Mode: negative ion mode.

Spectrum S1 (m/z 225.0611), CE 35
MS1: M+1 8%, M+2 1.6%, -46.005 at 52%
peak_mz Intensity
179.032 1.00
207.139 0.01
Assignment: Tentative composition C7H13O8-. This scan alone may not settle the call. Much of the strong signal is not assigned to this ion. Elutes at 1216 s.

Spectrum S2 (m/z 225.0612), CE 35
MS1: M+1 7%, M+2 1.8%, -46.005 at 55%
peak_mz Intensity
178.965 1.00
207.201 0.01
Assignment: Tentative composition C7H13O8-. This scan alone may not settle the call. Much of the strong signal is not assigned to this ion. Elutes at 1218 s.

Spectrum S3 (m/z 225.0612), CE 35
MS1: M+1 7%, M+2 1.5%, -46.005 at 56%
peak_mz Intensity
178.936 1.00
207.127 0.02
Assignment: Tentative composition C7H13O8-. Much of the strong signal is not assigned to this ion. Elutes at 1227 s.

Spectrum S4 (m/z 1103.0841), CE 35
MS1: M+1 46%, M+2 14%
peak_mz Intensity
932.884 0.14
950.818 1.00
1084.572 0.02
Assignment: Tentative composition C48H31O31-. This scan alone may not settle the call. Much of the strong signal is not assigned to this ion. Elutes at 1229 s.

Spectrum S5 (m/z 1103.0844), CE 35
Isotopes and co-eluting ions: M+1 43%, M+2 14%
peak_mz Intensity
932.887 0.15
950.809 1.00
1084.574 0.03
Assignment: Tentative composition C48H31O31-. This scan alone may not settle the call. Much of the strong signal is not assigned to this ion. Elutes at 1230 s.

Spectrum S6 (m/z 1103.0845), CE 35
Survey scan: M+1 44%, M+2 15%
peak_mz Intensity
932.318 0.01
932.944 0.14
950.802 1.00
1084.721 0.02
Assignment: Tentative composition C48H31O31-. This scan alone may not settle the call. Much of the strong signal is not assigned to this ion. Elutes at 1234 s.

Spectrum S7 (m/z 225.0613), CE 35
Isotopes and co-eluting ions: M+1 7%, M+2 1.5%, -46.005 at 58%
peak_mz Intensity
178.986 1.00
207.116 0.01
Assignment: Tentative composition C7H13O8-. This ion alone may not settle the call. Much of the strong signal is not assigned to this ion. Elutes at 1235 s.

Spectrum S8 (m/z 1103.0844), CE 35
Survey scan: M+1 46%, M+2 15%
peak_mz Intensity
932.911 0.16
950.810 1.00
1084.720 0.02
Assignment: Tentative composition C48H31O31-. This scan alone may not settle the call. Much of the strong signal is not assigned to this ion. Elutes at 1235 s.

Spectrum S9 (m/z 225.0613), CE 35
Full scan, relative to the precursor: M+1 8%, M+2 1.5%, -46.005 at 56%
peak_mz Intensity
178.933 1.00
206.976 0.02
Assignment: Tentative composition C7H13O8-. This ion alone may not settle the call. Much of the strong signal is not assigned to this ion. Elutes at 1236 s.

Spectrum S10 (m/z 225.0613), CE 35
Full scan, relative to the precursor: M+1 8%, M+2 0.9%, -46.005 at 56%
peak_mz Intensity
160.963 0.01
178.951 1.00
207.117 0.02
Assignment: Tentative composition C7H13O8-. This ion alone may not settle the call. Much of the strong signal is not assigned to this ion. Elutes at 1238 s.

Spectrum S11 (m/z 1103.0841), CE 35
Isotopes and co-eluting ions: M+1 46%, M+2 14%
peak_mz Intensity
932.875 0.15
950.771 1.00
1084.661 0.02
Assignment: Tentative composition C48H31O31-. This scan alone may not settle the call. Much of the strong signal is not assigned to this ion. Elutes at 1239 s.

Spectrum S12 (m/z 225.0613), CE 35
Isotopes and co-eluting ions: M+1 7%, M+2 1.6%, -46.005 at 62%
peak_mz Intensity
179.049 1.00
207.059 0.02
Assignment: Tentative composition C7H13O8-. This ion alone may not settle the call. Much of the strong signal is not assigned to this ion. Elutes at 1240 s.

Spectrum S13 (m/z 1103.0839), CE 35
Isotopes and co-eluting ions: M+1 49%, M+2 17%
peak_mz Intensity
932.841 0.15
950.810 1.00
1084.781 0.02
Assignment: Tentative composition C48H31O31-. This scan alone may not settle the call. Much of the strong signal is not assigned to this ion. Elutes at 1240 s.

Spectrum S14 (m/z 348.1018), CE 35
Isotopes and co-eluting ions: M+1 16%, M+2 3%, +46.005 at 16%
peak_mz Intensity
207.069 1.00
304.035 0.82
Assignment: Tentative composition C16H18N3O4S-. This scan alone may not settle the call. Elutes at 1241 s.

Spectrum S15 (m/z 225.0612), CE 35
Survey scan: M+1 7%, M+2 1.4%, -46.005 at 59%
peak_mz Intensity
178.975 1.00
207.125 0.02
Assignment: Tentative composition C7H13O8-. This ion alone may not settle the call. Much of the strong signal is not assigned to this ion. Elutes at 1242 s.

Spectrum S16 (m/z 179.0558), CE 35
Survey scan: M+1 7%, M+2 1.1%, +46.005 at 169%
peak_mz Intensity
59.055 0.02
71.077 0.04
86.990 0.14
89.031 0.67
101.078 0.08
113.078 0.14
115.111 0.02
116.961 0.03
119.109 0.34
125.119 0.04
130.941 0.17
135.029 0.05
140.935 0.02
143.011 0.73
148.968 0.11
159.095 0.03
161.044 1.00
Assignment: Tentative composition C6H11O6-. This scan alone may not settle the call. Much of the strong signal is not assigned to this ion. Elutes at 1242 s.

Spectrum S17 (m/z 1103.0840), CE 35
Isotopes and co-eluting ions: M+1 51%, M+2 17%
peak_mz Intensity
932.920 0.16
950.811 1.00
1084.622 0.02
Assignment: Tentative composition C48H31O31-. This scan alone may not settle the call. Much of the strong signal is not assigned to this ion. Elutes at 1242 s.

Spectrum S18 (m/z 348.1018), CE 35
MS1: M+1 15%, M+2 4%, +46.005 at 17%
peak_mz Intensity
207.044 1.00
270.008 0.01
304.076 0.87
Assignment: [M-H]- of C16H19N3O4S; a weak lead is Ampicillin, CC1(C)SC2C(NC(=O)C(N)c3ccccc3)C(=O)N2C1C(=O)O or something close to it. This scan alone may not settle the call. Estimated probability 0.56. Elutes at 1242 s.
Possible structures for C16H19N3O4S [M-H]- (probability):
Ampicillin, CC1(C)SC2C(NC(=O)C(N)c3ccccc3)C(=O)N2C1C(=O)O (0.56)
CC1(C)SC2CN(NC(=O)Cc3ccccc3)C(=O)N2C1C(=O)O (0.06)
Penicillin T, CC1(C)SC2C(NC(=O)Cc3ccc(N)cc3)C(=O)N2C1C(=O)O (0.06)
cephradine, CC1=C(C(=O)O)N2C(=O)C(NC(=O)C(N)C3=CCC=CC3)C2SC1 (0.04)
other (0.28)
Peak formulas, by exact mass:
304.076 = C14H14N3O3S- (C2H4O lost)

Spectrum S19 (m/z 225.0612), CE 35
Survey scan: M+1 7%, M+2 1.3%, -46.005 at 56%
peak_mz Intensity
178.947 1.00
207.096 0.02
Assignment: Tentative composition C7H13O8-. This ion alone may not settle the call. Much of the strong signal is not assigned to this ion. Elutes at 1243 s.

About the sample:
Listed for the study as a whole: Jatropha curcas, blank sample
Mass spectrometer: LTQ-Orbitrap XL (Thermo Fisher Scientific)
Sample metadata: dev stage: stage 3; organism: Jatropha curcas; isolate: KDRI2022_SE15_JC0003; tissue: fruit
Project: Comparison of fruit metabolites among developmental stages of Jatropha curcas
